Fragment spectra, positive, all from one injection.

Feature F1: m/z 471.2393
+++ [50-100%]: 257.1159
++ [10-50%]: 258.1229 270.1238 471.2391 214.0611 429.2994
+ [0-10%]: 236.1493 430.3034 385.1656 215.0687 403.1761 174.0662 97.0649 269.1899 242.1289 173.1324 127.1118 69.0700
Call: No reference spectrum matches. Formula candidates: C28H31N4O3+ (85% of fragment height). Fragments with one fitting formula: 97.0649 C6H9O+. RT 6.3 min.

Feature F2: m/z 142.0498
+++ [50-100%]: 142.0499 [C6H8NO3+ precursor] 125.0234 [C6H5O3+ (loss of NH3)]
++ [10-50%]: 100.0394 [C4H6NO2+ (loss of C2H2O)] 97.0285 [C5H5O2+ (loss of CH3NO)] 115.0389 [C5H7O3+ (loss of HCN)] 97.0650
+ [0-10%]: 71.0493 [C4H7O+ (loss of C2HNO2)] 124.0395 [C6H6NO2+ (loss of H2O)] 81.0700 55.0182 [C3H3O+ (loss of C3H5NO2)] 96.0446 [C5H6NO+ (loss of CH2O2)] 125.0961 97.1013 84.0808 69.0336 [C4H5O+ (loss of C2H3NO2)] 96.0808 112.0870 70.0548
Call: The ion is C6H8NO3+. This scan alone may not settle the call. Confidence 0.90. RT 6.3 min.

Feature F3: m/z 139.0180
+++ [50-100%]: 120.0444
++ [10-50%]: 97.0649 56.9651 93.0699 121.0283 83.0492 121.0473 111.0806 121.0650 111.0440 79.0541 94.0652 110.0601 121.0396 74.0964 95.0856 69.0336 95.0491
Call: Reads as calcium adduct ion (CaC4H7N2O+). This scan alone may not settle the call. Confidence 0.77. RT 6.3 min.

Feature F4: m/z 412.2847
+++ [50-100%]: 214.1074 182.1177 [C10H16NO2+] 412.2841 [C26H38NO3+ precursor]
++ [10-50%]: 394.2740 [C26H36NO2+ (loss of H2O)] 271.2056 [C19H27O+] 253.1951 [C19H25+] 213.1639 [C16H21+] 170.1176 [C9H16NO2+] 225.1637 [C17H21+] 231.1744 [C16H23O+]
+ [0-10%]: 143.0857 [C11H11+] 384.2897 [C25H38NO2+ (loss of CO)] 196.0968 [C10H14NO3+] 217.1951 [C16H25+] 272.1701 271.1672 147.1169 [C11H15+] 196.1335 [C11H18NO2+]
Call: The ion is C26H38NO3+. Confidence 0.99. RT 6.3 min.

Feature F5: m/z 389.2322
+++ [50-100%]: 109.1012 [C8H13+] 329.2109 [C21H29O3+ (loss of C2H4O2)]
++ [10-50%]: 311.2003 [C21H27O2+ (loss of C2H6O3)] 147.1168 [C11H15+] 247.1325 [C15H19O3+] 141.0546 [C7H9O3+] 189.1640 [C14H21+] 187.1482 [C14H19+] 119.0856 [C9H11+] 123.0441 [C7H7O2+] 330.2143 107.0855 [C8H11+] 145.1011 [C11H13+] 95.0492 [C6H7O+] 133.1012 [C10H13+] 293.1900 [C21H25O+ (loss of C2H8O4)] 273.1482 [C17H21O3+]
+ [0-10%]: 221.1165 [C13H17O3+]
Call: Ion C23H33O5+, likely [M+H]+ of C23H32O5; structure open. Confidence 0.89. RT 6.3 min.
Possible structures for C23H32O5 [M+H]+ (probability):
Tricycloalternarene b, CC(=O)OCC(C)=CCCC(C)C1=CCC2(C)OC3=C(CC12)C(=O)C(O)CC3: 0.11
CC(=O)OC(C)(C)C=CCC(C)C1=CCC2(C)OC3=C(CC12)C(=O)C(O)CC3 (in silico): 0.04
CC(=O)OCC(C)=CCCC(C)C1=CCC2(C)OC3=C(CC12)C(=O)CCC3O (in silico): 0.04
none of these: 0.81

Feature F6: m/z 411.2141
+++ [50-100%]: 411.2139 [C23H32NaO5+ precursor]
++ [10-50%]: 271.1669 [C16H24NaO2+] 214.1074 182.1176 163.0365 [C7H8NaO3+] 394.2738
+ [0-10%]: 147.1169 [C11H15+] 105.0699 [C8H9+] 351.1928 [C21H28NaO3+ (loss of C2H4O2)] 170.1176 272.1701 213.1636 [C16H21+] 83.0103 [C2H4NaO2+] 384.2899 95.0855 [C7H11+] 225.1635 [C17H21+] 231.1744 [C16H23O+] 143.0855 [C11H11+]
Call: Ion C23H32NaO5+, likely [M+Na]+ of C23H32O5; structure open. Confidence 0.85. RT 6.3 min.
Possible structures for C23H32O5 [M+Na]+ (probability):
Tricycloalternarene b, CC(=O)OCC(C)=CCCC(C)C1=CCC2(C)OC3=C(CC12)C(=O)C(O)CC3: 0.10
none of these: 0.90

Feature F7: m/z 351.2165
+++ [50-100%]: 333.1504 109.1012 [C8H13+] 333.2051 [C20H29O4+ (loss of H2O)] 81.0699 [C6H9+]
++ [10-50%]: 95.0855 [C7H11+] 107.0856 [C8H11+] 93.0699 [C7H9+] 67.0544 [C5H7+] 277.2162 [C18H29O2+ (loss of C2H2O3)] 121.1011 [C9H13+] 291.1950 [C18H27O3+ (loss of C2H4O2)] 177.1636 [C13H21+] 151.1118 [C10H15O+] 331.1352 135.1168 [C10H15+] 69.0699 [C5H9+] 137.0962 [C9H13O+] 79.0542 [C6H7+]
Call: Ion C20H31O5+, likely [M+H]+ of C20H30O5; structure open. Confidence 0.76. RT 6.3 min.

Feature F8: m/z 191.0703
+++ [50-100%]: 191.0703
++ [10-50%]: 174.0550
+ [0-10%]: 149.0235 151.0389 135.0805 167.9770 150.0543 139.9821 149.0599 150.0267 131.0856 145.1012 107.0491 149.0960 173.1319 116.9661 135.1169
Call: Reads as calcium adduct ion (CaC5H15N2O3+). Confidence 0.74. RT 6.3 min.

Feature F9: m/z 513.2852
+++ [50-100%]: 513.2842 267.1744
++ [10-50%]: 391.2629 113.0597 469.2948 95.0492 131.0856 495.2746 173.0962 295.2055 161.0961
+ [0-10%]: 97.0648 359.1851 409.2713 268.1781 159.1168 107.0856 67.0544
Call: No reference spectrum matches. Formula candidates: C30H41O7+ (92% of fragment height). If C30H41O7+: assigned ions: 495.2746 C30H39O6+, 469.2948 C29H41O5+, 391.2629 C27H35O2+, 359.1851 C21H27O5+, 295.2055 C21H27O+, 267.1744 C19H23O+, 173.0962 C12H13O+, 161.0961 C11H13O+, 159.1168 C12H15+, 131.0856 C10H11+, 113.0597 C6H9O2+, 107.0856 C8H11+, 97.0648 C6H9O+, 95.0492 C6H7O+, 67.0544 C5H7+. Precursor loses H2O to 495.2746, CO2 to 469.2948. RT 6.3 min.

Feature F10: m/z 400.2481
+++ [50-100%]: 201.1638 [C15H21+]
++ [10-50%]: 296.2947 400.2476 [C24H34NO4+ precursor] 196.0969 [C10H14NO3+] 145.1012 [C11H13+] 105.0699 [C8H9+] 107.0855 [C8H11+] 382.2369 [C24H32NO3+ (loss of H2O)] 81.0699 [C6H9+] 178.0863 [C10H12NO2+] 84.0444 [C4H6NO+] 159.1168 [C12H15+] 95.0855 [C7H11+] 297.2982 188.0554 109.1012 [C8H13+] 119.0855 [C9H11+]
+ [0-10%]: 79.0543 [C6H7+]
Call: Likely Altersetin, CC=CC=CC1C=CC2CC(C)CCC2C1(C)C(O)=C1C(=O)NC(C(C)O)C1=O (C24H33NO4, [M+H]+). Confidence 0.80. RT 6.4 min.
Possible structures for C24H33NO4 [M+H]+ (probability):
Altersetin, CC=CC=CC1C=CC2CC(C)CCC2C1(C)C(O)=C1C(=O)NC(C(C)O)C1=O: 0.80
CC=CC=CC1C=CC2CC(C)CCC2C1(C)C(O)=C1C(=O)C(CO)N(C)C1=O: 0.10
none of these: 0.10

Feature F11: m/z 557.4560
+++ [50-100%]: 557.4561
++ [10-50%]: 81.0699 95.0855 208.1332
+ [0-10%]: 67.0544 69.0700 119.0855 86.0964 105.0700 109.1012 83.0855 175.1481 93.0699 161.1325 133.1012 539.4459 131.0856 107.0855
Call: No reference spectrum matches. Formula: undetermined. Precursor loses H2O to 539.4459. Fragments with one fitting formula: 161.1325 C12H17+, 133.1012 C10H13+, 131.0856 C10H11+, 119.0855 C9H11+, 109.1012 C8H13+, 107.0855 C8H11+, 105.0700 C8H9+, 95.0855 C7H11+, 93.0699 C7H9+, 86.0964 C5H12N+, 83.0855 C6H11+, 81.0699 C6H9+, 69.0700 C5H9+, 67.0544 C5H7+. Commonly read as 86.0964 (leucine or isoleucine immonium), though other structures fit. RT 6.4 min.

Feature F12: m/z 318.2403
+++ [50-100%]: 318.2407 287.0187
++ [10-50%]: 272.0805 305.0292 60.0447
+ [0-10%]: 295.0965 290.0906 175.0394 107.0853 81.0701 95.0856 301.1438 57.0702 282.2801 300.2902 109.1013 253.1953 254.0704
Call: The ion is C18H33NNaO2+. This ion alone may not settle the call. RT 6.4 min.

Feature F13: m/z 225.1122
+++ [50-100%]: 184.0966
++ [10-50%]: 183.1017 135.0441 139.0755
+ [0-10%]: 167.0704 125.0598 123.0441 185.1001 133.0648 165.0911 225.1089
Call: Ion C12H17O4+, likely [M+H]+ of C12H16O4; structure open. Some main peaks are unassigned, so the spectrum may be mixed. RT 6.4 min.

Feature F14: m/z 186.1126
+++ [50-100%]: 57.0702 [C4H9+] 102.0914 [C5H12NO+ (loss of C4H4O2)] 102.0550 [C4H8NO2+ (loss of C5H8O)]
++ [10-50%]: 85.0285 [C4H5O2+] 81.0700 [C6H9+] 121.1012 88.0216 145.0648 123.0805 [C8H11O+ (loss of CH5NO2)] 167.1066 140.0788 159.0804 85.0649 [C5H9O+] 123.1168 67.0544 [C5H7+] 125.0598 [C7H9O2+ (loss of C2H7NO)]
+ [0-10%]: 146.0601 126.0632
Call: Ion C9H16NO3+, likely [M+H]+ of C9H15NO3; structure open. Confidence 0.81. RT 6.5 min.
Possible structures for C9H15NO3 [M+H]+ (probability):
CC(=O)CC(=O)NC(=O)CC(C)C (in silico): 0.07
2-methyl-N-(3-oxobutanoyl)butanamide, CCC(C)C(=O)NC(=O)CC(C)=O: 0.06
N-(3-oxobutanoyl)pentanamide, CCCCC(=O)NC(=O)CC(C)=O: 0.04
none of these: 0.83

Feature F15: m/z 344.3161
+++ [50-100%]: 60.0447 [C2H6NO+] 88.0758 [C4H10NO+] 344.3163 [C20H42NO3+ precursor] 300.2896 [C18H38NO2+ (loss of C2H4O)]
++ [10-50%]: 282.2794 [C18H36NO+ (loss of C2H6O2)] 109.1013 [C8H13+] 123.0441 95.0492 [C6H7O+] 155.0704 327.2321 102.0915 [C5H12NO+] 295.2057 191.1796 121.1013 [C9H13+] 189.1640 [C14H21+] 135.1171 [C10H15+] 95.0856 [C7H11+] 313.2162
Call: The ion is C20H42NO3+. This scan alone may not settle the call. Confidence 0.96. RT 6.5 min.
Possible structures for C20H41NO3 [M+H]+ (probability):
4-(hydroxymethyl)-2-methyl-6-tetradecyl-1,3-oxazinan-5-ol, CCCCCCCCCCCCCCC1OC(C)NC(CO)C1O: 0.35
none of these: 0.65

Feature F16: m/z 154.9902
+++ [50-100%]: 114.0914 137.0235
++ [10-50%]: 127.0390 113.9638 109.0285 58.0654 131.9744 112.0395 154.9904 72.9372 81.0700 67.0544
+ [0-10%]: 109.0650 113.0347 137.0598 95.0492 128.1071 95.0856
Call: Reads as iron adduct ion (FeC4H7N2O+). This scan alone may not settle the call. Confidence 0.91. RT 6.5 min.

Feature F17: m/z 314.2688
+++ [50-100%]: 273.0760 149.0599 279.2321 [C18H31O2+ (loss of H2O + NH3)] 95.0856 [C7H11+] 81.0700 [C6H9+] 57.0702 [C4H9+]
++ [10-50%]: 93.0700 [C7H9+] 71.0857 [C5H11+] 149.0962 [C10H13O+] 109.1012 [C8H13+] 67.0544 [C5H7+] 107.0856 [C8H11+] 243.2107 [C18H27+ (loss of H9NO3)] 261.2216 [C18H29O+ (loss of 2 H2O + NH3)] 296.2949 69.0700 [C5H9+] 121.1012 [C9H13+] 219.2113 [C16H27+ (loss of C2H9NO3)]
Call: Ion C18H36NO3+, likely [M+NH4]+ of C18H32O3; structure open. Confidence 0.95. RT 6.5 min.

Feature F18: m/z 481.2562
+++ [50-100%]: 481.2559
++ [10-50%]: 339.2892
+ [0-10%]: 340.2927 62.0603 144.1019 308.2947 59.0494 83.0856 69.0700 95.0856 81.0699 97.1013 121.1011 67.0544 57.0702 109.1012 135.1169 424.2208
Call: The ion is C27H38NaO6+. This ion alone may not settle the call. RT 6.5 min.

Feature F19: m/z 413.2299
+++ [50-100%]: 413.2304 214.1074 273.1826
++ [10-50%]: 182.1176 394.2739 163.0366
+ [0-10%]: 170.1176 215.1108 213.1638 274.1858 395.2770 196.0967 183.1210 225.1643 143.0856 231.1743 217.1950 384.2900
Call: The ion is C23H34NaO5+. This scan alone may not settle the call. RT 6.6 min.

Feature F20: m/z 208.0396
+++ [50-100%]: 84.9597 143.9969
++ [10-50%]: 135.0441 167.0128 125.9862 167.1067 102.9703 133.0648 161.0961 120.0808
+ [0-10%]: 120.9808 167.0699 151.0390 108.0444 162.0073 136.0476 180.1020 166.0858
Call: Reads as calcium adduct ion (CaC7H10N3O2+). This scan alone may not settle the call. Confidence 0.79. RT 6.6 min.

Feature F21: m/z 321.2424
+++ [50-100%]: 321.2422 [C20H33O3+ precursor]
++ [10-50%]: 179.1431 [C12H19O+] 265.1799 [C16H25O3+ (loss of C4H8)] 123.0804 [C8H11O+]
+ [0-10%]: 303.2316 [C20H31O2+ (loss of H2O)] 95.0855 [C7H11+] 121.1012 [C9H13+] 180.1464 81.0699 [C6H9+] 69.0700 [C5H9+] 107.0855 [C8H11+] 109.0648 [C7H9O+] 163.1116 [C11H15O+] 303.1602 93.0699 [C7H9+] 71.0856 [C5H11+] 119.0855 [C9H11+] 109.1012 [C8H13+]
Call: Tentatively the lipid FA 20:4;O (C20H32O3, [M+H]+). Confidence 0.53. RT 6.6 min.

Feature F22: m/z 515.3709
+++ [50-100%]: 515.3707 [C30H52NaO5+ precursor]
++ [10-50%]: 269.1900 [C19H25O+] 393.2787
+ [0-10%]: 95.0492 [C6H7O+] 229.0808 497.2900 270.1935 230.0839 225.1098 [C10H18NaO4+] 113.0597 [C6H9O2+] 173.0962 [C12H13O+] 394.2819 145.1013 [C11H13+] 474.2590 251.1797 [C19H23+] 67.0544 [C5H7+] 411.2887 135.0804 [C9H11O+]
Call: Ion C30H52NaO5+, likely [M+Na]+ of C30H52O5; structure open. Confidence 0.78. RT 6.6 min.
Possible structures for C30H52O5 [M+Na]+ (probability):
CC(C)=CCCC(C)=CCCC(C)(O)C1CCC(C2(C)CCC(C3(C)CCC(C(C)(C)O)O3)O2)O1: 0.21
none of these: 0.79

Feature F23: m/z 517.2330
+++ [50-100%]: 517.2330 [C27H39ClNaO6+ precursor]
++ [10-50%]: 481.2560 [C27H38NaO6+ (loss of HCl)]
+ [0-10%]: 482.2590 269.1900 [C19H25O+] 271.2058 [C19H27O+] 270.1938 253.1950 [C19H25+] 395.2928 394.2815 95.0856 251.1796
Call: Ion C27H39ClNaO6+, likely [M+Na]+ of C27H39ClO6; structure open. Confidence 0.87. RT 6.6 min.

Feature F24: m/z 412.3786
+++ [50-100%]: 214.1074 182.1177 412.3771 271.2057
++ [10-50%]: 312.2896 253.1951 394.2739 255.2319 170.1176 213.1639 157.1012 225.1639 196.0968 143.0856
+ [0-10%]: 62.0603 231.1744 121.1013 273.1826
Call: Ion formula probably C25H50NO3+. RT 6.6 min.

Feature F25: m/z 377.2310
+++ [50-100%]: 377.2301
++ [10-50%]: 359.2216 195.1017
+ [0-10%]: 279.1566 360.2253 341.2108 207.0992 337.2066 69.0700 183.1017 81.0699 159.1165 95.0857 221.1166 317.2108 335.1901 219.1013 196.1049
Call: Ion formula probably C20H34NaO5+. RT 6.6 min.

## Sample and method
Species: Alternaria
Acquired on: Q Exactive
Preparation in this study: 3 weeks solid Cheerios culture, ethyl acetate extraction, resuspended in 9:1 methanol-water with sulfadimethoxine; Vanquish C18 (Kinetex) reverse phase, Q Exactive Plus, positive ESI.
Extract: ethyl acetate
Time: 3 weeks
Material: fungal culture extract
Method: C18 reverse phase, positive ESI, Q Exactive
Project: Chemical and Genetic Fungal Diversity
